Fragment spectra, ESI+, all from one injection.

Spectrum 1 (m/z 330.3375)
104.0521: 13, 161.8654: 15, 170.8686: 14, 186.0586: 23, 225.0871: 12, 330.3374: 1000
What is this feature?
Ion formula probably C20H44NO2+. Elutes at 193 s.

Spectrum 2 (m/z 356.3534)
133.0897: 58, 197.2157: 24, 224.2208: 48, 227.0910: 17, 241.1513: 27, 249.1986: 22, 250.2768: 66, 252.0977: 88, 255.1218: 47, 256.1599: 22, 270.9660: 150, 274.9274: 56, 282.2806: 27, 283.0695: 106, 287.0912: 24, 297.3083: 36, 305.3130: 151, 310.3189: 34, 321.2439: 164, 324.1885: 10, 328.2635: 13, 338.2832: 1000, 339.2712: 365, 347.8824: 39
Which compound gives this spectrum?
Ion formula probably C22H46NO2+. A better scan would help confirm this. Some main peaks are unassigned, so the spectrum may be mixed. Elutes at 175 s.

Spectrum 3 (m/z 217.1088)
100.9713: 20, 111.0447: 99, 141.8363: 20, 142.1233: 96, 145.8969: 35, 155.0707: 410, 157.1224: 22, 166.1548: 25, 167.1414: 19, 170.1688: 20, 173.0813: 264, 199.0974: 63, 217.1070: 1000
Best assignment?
Mass differences fit H2O to 199.0974. Fragments with one fitting formula: 173.0813 C8H13O4+, 157.1224 C9H17O2+, 155.0707 C8H11O3+, 111.0447 C6H7O2+. Elutes at 185 s.

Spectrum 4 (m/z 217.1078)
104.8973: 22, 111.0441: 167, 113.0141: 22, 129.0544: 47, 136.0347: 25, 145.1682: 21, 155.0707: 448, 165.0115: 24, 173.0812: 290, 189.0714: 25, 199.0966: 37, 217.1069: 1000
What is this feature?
Tentative formulas, best first: C10H17O5+ 0.84. The first would be C10H16O5 as [M+H]+. Fragments with one fitting formula: 173.0812 C8H13O4+, 155.0707 C8H11O3+, 129.0544 C6H9O3+, 111.0441 C6H7O2+. Elutes at 196 s.

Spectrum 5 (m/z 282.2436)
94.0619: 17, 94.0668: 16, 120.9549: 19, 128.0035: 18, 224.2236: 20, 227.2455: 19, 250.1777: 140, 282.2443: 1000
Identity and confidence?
Ion formula probably C17H32NO2+. A better scan would help confirm this. Elutes at 193 s.

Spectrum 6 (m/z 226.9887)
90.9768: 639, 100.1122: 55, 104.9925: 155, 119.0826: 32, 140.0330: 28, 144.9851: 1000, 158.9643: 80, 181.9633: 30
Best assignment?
Likely inorganic or metal-containing ion. Estimated probability 0.80. Elutes at 165 s.

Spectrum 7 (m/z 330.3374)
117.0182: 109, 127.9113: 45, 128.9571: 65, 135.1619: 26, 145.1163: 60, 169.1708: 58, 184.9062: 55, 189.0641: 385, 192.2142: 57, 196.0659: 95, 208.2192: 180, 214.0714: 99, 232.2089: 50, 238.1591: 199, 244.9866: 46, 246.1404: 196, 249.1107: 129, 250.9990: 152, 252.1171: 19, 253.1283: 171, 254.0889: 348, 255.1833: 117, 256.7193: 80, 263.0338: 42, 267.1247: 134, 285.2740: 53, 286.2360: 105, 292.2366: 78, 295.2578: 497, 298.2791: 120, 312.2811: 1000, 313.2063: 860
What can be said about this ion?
Ion formula probably C20H44NO2+. Some main peaks are unassigned, so the spectrum may be mixed. Elutes at 180 s.

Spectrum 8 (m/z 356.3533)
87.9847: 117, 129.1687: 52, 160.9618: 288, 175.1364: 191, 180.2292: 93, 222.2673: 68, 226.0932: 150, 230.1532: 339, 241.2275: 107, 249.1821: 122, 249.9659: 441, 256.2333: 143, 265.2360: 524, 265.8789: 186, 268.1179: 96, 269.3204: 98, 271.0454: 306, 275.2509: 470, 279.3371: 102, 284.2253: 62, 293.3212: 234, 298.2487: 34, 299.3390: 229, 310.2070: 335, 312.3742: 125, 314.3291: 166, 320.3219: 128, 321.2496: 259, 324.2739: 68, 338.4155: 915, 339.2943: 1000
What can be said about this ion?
Ion formula probably C22H46NO2+. A better scan would help confirm this. Some main peaks are unassigned, so the spectrum may be mixed. Elutes at 185 s.

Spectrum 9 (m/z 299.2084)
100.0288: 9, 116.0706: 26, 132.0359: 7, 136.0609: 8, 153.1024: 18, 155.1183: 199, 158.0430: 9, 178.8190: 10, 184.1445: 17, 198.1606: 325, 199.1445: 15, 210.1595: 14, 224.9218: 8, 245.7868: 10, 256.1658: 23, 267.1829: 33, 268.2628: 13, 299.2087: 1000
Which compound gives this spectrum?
Tentative formulas, best first: C14H27N4O3+ 0.57. The first would be C14H26N4O3 as [M+H]+. Mass differences fit CH4O to 267.1829. Fragments with one fitting formula: 155.1183 C8H15N2O+, 153.1024 C8H13N2O+, 116.0706 C5H10NO2+. Elutes at 169 s.

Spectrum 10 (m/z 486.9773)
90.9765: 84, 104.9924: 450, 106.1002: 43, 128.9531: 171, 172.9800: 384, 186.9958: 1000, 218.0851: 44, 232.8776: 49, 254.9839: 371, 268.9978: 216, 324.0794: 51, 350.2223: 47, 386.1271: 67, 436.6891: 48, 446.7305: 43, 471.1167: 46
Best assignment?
Reads as salt cluster ion (C10H12O10F3Na6+). Estimated probability 0.77. Elutes at 168 s.

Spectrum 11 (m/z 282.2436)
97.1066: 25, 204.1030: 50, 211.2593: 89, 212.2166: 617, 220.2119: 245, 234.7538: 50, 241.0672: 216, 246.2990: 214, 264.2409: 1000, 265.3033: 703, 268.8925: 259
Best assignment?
Composition C17H32NO2+; not identified further. A better scan would help confirm this. Some main peaks are unassigned, so the spectrum may be mixed. Elutes at 181 s.

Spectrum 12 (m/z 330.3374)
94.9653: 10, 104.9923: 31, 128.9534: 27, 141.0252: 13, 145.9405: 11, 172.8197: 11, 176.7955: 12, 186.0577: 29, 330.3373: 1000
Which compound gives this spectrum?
Ion formula probably C20H44NO2+. Elutes at 179 s.

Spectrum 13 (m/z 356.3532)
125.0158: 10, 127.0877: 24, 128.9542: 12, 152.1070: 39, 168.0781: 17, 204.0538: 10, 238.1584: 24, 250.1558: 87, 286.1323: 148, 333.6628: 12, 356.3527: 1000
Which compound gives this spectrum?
Ion formula probably C22H46NO2+. A better scan would help confirm this. Elutes at 195 s.

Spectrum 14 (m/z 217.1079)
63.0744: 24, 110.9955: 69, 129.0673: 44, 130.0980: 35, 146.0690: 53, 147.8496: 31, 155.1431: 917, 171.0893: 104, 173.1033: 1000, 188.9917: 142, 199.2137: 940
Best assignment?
Ion formula probably C10H17O5+. A better scan would help confirm this. Some main peaks are unassigned, so the spectrum may be mixed. Elutes at 173 s.

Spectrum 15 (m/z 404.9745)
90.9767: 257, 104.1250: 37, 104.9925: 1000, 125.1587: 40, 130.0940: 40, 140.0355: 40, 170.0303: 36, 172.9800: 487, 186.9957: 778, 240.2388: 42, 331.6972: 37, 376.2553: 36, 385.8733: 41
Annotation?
Reads as salt cluster ion (C8H9O8F3Na5+). Estimated probability 0.94. Elutes at 166 s.

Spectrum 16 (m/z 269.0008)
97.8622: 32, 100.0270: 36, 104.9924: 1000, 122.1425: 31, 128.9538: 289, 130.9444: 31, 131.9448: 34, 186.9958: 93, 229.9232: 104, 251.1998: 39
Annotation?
Reads as salt cluster ion (C6H9O6Na4+). Estimated probability 0.97. Elutes at 171 s.

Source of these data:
Organism: Homo sapiens
Mass spectrometer: LTQ Orbitrap Velos
Treatment: viral protein orf7b plasmid
Strain: HEK293T
Material: cells
Time: 48 h
Data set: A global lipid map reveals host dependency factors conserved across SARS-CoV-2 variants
